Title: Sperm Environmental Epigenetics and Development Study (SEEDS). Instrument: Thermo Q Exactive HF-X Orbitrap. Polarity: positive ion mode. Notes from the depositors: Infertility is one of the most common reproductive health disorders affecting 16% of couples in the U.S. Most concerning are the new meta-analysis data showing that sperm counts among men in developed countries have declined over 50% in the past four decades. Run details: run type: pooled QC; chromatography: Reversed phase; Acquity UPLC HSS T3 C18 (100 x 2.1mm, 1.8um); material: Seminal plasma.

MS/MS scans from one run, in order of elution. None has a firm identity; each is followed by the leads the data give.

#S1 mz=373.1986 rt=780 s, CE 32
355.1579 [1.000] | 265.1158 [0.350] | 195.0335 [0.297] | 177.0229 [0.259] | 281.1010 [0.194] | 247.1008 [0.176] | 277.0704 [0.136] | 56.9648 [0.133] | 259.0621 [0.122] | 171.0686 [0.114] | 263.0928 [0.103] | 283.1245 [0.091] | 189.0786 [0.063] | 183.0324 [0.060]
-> Tentative composition C20H30NaO5+. Another ion of the same compound would help confirm this. The spectrum may be mixed.

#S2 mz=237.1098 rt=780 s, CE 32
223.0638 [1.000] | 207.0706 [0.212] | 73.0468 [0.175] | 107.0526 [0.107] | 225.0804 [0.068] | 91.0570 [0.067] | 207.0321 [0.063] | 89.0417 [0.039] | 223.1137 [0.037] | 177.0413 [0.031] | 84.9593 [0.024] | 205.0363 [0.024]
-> Likely siloxane background ion. The spectrum may be mixed.

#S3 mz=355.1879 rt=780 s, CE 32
239.1637 [1.000] C14H23O3+ | 139.0739 [0.298] C6H12NaO2+ | 300.2065 [0.282] | 318.2117 [0.246] | 299.1987 [0.209] C18H28NaO2+ | 185.0950 [0.179] | 265.1100 [0.175] | 317.2098 [0.162] | 282.1964 [0.161] C18H27NaO+• | 247.1018 [0.152] | 161.1328 [0.126] C12H17+ | 195.0337 [0.119] | 84.9602 [0.119] | 81.0691 [0.117] C6H9+
-> Tentative composition C20H28NaO4+. The spectrum may be mixed.
Possible structures for C20H28O4 [M+Na]+ (probability): Horminone, CC(C)C1=C(O)C2=C(C(=O)C1=O)C1(C)CCCC(C)(C)C1CC2O (0.11); none of these (0.89)

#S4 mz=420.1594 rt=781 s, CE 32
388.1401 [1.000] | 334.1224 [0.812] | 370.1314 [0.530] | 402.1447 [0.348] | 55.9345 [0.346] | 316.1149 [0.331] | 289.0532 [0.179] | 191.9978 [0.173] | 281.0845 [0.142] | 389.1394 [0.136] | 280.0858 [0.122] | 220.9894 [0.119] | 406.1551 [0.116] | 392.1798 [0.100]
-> Reads as iron adduct ion (FeC18H35NO4Cl+).

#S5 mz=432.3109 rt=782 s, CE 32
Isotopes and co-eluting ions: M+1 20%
432.3107 [1.000] C26H42NO4+ precursor | 386.3055 [0.115] C25H40NO2+ | 202.1582 [0.062] C14H20N+ | 260.1702 [0.016] | 301.2171 [0.016] C20H29O2+ | 391.1781 [0.014] | 95.0843 [0.013] | 247.1554 [0.012] | 317.2417 [0.011] | 80.9476 [0.011] | 200.1472 [0.011] | 261.1703 [0.010] | 81.0701 [0.010] C6H9+ | 146.0973 [0.010] C10H12N+
-> Ion C26H42NO4+, likely [M+H]+ of C26H41NO4; structure open.

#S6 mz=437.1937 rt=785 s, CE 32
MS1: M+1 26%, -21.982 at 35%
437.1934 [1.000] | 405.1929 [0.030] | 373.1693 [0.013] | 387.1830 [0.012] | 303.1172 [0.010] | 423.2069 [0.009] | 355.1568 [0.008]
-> Tentative composition C24H30NaO6+. Another ion of the same compound would help confirm this.

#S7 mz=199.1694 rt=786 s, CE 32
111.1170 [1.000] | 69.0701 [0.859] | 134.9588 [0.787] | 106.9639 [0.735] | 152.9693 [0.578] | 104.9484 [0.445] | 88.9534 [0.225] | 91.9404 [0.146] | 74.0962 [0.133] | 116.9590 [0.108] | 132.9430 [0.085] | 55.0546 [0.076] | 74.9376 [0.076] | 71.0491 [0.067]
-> Ion formula C12H23O2+; adduct and structure open. Some main peaks are unassigned, so the spectrum may be mixed. The spectrum may be mixed.

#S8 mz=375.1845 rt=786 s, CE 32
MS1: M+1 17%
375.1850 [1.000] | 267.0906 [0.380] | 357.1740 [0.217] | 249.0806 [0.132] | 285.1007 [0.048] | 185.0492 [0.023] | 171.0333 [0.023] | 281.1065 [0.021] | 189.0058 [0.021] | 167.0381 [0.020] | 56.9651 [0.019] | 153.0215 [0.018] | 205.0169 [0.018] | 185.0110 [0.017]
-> Likely metal adduct ion.
